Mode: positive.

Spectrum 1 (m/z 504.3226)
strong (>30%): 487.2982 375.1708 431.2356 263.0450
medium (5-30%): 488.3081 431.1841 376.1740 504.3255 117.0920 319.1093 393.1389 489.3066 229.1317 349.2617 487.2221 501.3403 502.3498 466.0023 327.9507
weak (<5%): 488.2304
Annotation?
Best ion formula, uncertain: C29H47NO4P+. Estimated probability 0.57. Observed at 6.9 min.
Possible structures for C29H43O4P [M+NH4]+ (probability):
47% CC(C)(C)c1cc2c(c(C(C)(C)C)c1)OP(=O)(O)Oc1c(cc(C(C)(C)C)cc1C(C)(C)C)C2
53% none of these
Fragment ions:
504.3255: C29H47NO4P+ (precursor)
487.2982: C29H44O4P+ (NH3 lost)
431.2356: C25H36O4P+ (C4H11N lost)
375.1708: C21H28O4P+ (C8H19N lost)
319.1093: C17H20O4P+ (C12H27N lost)
263.0450: C13H12O4P+

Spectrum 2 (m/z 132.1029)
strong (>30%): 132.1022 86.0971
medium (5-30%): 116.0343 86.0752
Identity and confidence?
Best ion formula, uncertain: C6H14NO2+. Estimated probability 0.54. Observed at 7.0 min.
Possible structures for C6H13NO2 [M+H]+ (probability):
23% Isoleucine, CCC(C)C(N)C(=O)O
77% none of these
Fragment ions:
132.1022: C6H14NO2+ (precursor)
86.0971: C5H12N+ (CH2O2 lost)

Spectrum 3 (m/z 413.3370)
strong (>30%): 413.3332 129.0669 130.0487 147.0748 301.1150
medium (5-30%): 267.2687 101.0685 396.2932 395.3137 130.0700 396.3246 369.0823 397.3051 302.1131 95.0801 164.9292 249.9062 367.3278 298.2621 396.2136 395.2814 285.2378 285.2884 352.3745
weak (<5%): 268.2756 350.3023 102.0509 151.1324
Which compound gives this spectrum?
Likely N-Stearoyl glutamine, CCCCCCCCCCCCCCCCCC(=O)NC(CCC(N)=O)C(=O)O or a close isomer (C23H44N2O4, [M+H]+). Estimated probability 0.75. Observed at 6.9 min.
Possible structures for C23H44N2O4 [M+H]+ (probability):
43% N-Stearoyl glutamine, CCCCCCCCCCCCCCCCCC(=O)NC(CCC(N)=O)C(=O)O
6% 5-amino-4-(octadecanoylamino)-5-oxopentanoic acid, CCCCCCCCCCCCCCCCCC(=O)NC(CCC(=O)O)C(N)=O
6% CCCCCCCCCCCCCC(=O)NC(CCC(N)=O)C(=O)OC(C)CC
45% none of these
Fragment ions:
413.3332: C23H45N2O4+ (precursor)
397.3051: C22H41N2O4+ (CH4 lost)
367.3278: C22H43N2O2+ (CH2O2 lost)
350.3023: C22H40NO2+ (CH5NO2 lost)
285.2884: C17H37N2O+ (C6H8O3 lost)
267.2687: C18H35O+ (C5H10N2O3 lost)
147.0748: C5H11N2O3+
130.0487: C5H8NO3+
129.0669: C5H9N2O2+

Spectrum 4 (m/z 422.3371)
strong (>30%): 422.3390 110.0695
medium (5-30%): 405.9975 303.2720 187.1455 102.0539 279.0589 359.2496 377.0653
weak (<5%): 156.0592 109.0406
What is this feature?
Ion C24H44N3O3+, likely [M+H]+ of C24H43N3O3; structure open. This scan alone may not settle the call. Estimated probability 0.71. Observed at 6.1 min.
Fragment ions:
422.3390: C24H44N3O3+ (precursor)
187.1455: C9H19N2O2+
110.0695: C5H8N3+
109.0406: C5H5N2O+
102.0539: C4H8NO2+

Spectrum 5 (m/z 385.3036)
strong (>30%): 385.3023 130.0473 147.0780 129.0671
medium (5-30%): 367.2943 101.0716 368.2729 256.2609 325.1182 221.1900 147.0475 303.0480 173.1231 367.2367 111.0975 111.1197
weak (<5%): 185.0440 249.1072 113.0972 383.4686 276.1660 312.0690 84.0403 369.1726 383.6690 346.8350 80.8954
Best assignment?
Ion formula C21H41N2O4+; adduct and structure open. Estimated probability 0.98. Observed at 6.2 min.
Fragment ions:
385.3023: C21H41N2O4+ (precursor)
367.2943: C21H39N2O3+ (H2O lost)
256.2609: C16H34NO+ (C5H7NO3 lost)
221.1900: C15H25O+ (C6H16N2O3 lost)
147.0780: C5H11N2O3+
129.0671: C5H9N2O2+
113.0972: C7H13O+
101.0716: C4H9N2O+

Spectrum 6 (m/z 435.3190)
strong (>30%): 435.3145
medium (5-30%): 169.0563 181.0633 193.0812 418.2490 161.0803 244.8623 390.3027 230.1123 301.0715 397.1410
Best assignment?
Tentatively N-Stearoyl glutamine, CCCCCCCCCCCCCCCCCC(=O)NC(CCC(N)=O)C(=O)O or a related isomer (C23H44N2O4, [M+Na]+). This ion alone may not settle the call. Estimated probability 0.69. Observed at 6.9 min.
Fragment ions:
435.3145: C23H44N2NaO4+ (precursor)
193.0812: C9H14NaO3+
169.0563: C5H10N2NaO3+
161.0803: C7H13O4+

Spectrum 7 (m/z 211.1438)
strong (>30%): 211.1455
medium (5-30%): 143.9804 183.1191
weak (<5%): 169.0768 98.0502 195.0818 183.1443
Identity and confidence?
Ion formula C11H19N2O2+; adduct and structure open. This scan alone may not settle the call. Observed at 6.4 min.

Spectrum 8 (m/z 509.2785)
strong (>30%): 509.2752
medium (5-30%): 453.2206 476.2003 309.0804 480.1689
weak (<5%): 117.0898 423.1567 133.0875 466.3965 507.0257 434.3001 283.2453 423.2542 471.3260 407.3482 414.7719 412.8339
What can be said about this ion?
Best ion formula, uncertain: C29H43NaO4P+. This ion alone may not settle the call. Observed at 6.9 min.

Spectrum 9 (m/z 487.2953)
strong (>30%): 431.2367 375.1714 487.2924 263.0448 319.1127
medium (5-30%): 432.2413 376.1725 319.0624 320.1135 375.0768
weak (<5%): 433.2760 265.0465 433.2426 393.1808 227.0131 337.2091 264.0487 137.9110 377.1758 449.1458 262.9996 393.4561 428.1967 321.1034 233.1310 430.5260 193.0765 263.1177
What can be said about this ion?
Tentatively CC(C)(C)c1cc2c(c(C(C)(C)C)c1)OP(=O)(O)Oc1c(cc(C(C)(C)C)cc1C(C)(C)C)C2 (C29H43O4P, [M+H]+). Class: Organic phosphoric acids and derivatives. Estimated probability 0.55. Observed at 6.9 min.
Possible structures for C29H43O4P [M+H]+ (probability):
55% CC(C)(C)c1cc2c(c(C(C)(C)C)c1)OP(=O)(O)Oc1c(cc(C(C)(C)C)cc1C(C)(C)C)C2
3% COP1(=O)Oc2c(cc(C(C)(C)C)cc2C(C)(C)C)-c2cc(C(C)(C)C)cc(C(C)(C)C)c2O1
3% CC(C)(C)c1cc(C(C)(C)C)c2cc1Cc1cc(c(C(C)(C)C)cc1C(C)(C)C)OP(=O)(O)O2
39% none of these
Fragment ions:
487.2924: C29H44O4P+ (precursor)
431.2367: C25H36O4P+ (C4H8 lost)
375.1714: C21H28O4P+ (C8H16 lost)
319.1127: C17H20O4P+ (C12H24 lost)
263.0448: C13H12O4P+

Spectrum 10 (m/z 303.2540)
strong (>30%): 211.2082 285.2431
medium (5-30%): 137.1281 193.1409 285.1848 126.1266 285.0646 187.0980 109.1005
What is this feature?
Ion formula C17H35O4+; adduct and structure open. This scan alone may not settle the call. Some main peaks are unassigned, so the spectrum may be mixed. Observed at 6.5 min.

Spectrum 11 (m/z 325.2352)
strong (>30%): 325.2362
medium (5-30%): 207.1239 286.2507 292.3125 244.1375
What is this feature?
Ion formula C17H34NaO4+; adduct and structure open. This ion alone may not settle the call. Observed at 6.5 min.

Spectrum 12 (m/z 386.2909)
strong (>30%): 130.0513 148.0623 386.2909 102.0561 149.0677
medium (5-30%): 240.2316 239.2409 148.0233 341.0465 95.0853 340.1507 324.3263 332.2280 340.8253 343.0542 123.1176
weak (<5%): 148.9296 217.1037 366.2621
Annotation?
Likely N-Palmitoyl glutamic acid, CCCCCCCCCCCCCCCC(=O)NC(CCC(=O)O)C(=O)O or a close isomer (C21H39NO5, [M+H]+). Observed at 6.5 min.

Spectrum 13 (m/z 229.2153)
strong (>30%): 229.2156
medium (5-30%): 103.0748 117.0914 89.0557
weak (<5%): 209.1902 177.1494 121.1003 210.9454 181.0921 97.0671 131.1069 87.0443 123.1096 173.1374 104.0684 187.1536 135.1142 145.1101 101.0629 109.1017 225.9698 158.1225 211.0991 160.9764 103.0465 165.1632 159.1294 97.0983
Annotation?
Ion C14H29O2+, likely [M+H]+ of C14H28O2; structure open. Observed at 7.0 min.

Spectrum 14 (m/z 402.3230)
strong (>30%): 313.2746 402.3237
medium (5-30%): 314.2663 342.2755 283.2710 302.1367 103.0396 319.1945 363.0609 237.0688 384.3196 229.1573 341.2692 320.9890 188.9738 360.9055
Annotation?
Candidate ion formulas, none certain: C22H44NO5+, score 0.22. Observed at 6.2 min.

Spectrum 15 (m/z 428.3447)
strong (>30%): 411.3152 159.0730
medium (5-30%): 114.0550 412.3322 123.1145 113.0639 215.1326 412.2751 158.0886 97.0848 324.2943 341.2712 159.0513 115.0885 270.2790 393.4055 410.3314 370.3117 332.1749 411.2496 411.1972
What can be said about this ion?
Best ion formula, uncertain: C23H46N3O4+. This scan alone may not settle the call. Observed at 6.4 min.

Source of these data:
Source: Staphylococcus epidermidis
Mass spectrometer: maXis
Sample metadata: material: bacterial culture supernatant extract; extract: methanol; setting: healthy human skin isolate; medium: Tryptic Soy Broth
Dataset: Staphylococcus healthy skin isolates
Repository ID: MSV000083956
